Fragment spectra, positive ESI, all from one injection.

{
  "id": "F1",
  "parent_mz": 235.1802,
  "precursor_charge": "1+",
  "data": [[86.059, 100, "C4H8NO+"], [87.074, 6]]
}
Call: Tentative composition C14H23N2O+. Retention time: 2.6 min. Energy setting: 35.

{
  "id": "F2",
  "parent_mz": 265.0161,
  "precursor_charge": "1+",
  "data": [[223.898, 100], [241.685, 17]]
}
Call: Likely inorganic or metal-containing ion. This scan alone may not settle the call. Retention time: 4.9 min. Energy setting: 35.

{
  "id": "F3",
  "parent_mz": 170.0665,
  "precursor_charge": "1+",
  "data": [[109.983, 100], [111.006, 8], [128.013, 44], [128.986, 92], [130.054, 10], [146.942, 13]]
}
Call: Probably not a sample metabolite as such: magnesium adduct ion, MgC7H11N2Na+. This scan alone may not settle the call. Retention time: 4.9 min. Energy setting: 35.

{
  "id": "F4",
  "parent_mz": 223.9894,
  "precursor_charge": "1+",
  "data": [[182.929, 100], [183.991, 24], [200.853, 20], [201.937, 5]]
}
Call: Likely inorganic or metal-containing ion. Retention time: 5.0 min. Energy setting: 35.

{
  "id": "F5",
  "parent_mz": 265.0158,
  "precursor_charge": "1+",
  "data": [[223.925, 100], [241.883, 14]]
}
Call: Likely inorganic or metal-containing ion. This scan alone may not settle the call. Retention time: 4.7 min. Energy setting: 35.

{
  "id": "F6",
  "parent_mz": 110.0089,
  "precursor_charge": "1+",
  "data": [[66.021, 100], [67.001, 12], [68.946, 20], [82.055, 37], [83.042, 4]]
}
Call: Likely inorganic or metal-containing ion. This scan alone may not settle the call. Retention time: 5.0 min. Energy setting: 35.

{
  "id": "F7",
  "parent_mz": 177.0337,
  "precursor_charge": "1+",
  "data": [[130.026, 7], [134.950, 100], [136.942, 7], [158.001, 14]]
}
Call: Likely inorganic or metal-containing ion. This scan alone may not settle the call. Retention time: 1.1 min. Energy setting: 35.

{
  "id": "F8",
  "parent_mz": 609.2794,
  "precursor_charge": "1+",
  "data": [[195.070, 18], [236.155, 8], [365.285, 10, "C26H37O+"], [366.299, 14], [368.235, 10, "C27H30N+"], [369.303, 10], [397.246, 71], [398.246, 96, "C28H32NO+"], [436.229, 9], [437.156, 15], [448.254, 75], [449.254, 100], [577.232, 8], [578.277, 36]]
}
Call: [M+H]+ of C33H40N2O9; best candidate, uncertain: Reserpine, COC(=O)C1C2CC3c4[nH]c5cc(OC)ccc5c4CCN3CC2CC(OC(=O)c2cc(OC)c(OC)c(OC)c2)C1OC. This scan alone may not settle the call. Retention time: 4.6 min. Energy setting: 35.
Candidates for C33H40N2O9 [M+H]+, with the chance of each: Reserpine, COC(=O)C1C2CC3c4[nH]c5cc(OC)ccc5c4CCN3CC2CC(OC(=O)c2cc(OC)c(OC)c(OC)c2)C1OC: 52% | Methoserpidine, COC(=O)C1C2CC3c4[nH]c5ccc(OC)cc5c4CCN3CC2CC(OC(=O)c2cc(OC)c(OC)c(OC)c2)C1OC: 7% | not listed: 41%

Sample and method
Listed for the study as a whole: Jatropha curcas, blank sample
MS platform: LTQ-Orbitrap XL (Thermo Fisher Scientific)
Sample metadata: dev stage: stage 2; tissue: fruit; isolate: KDRI2022_SE15_JC0002
Study: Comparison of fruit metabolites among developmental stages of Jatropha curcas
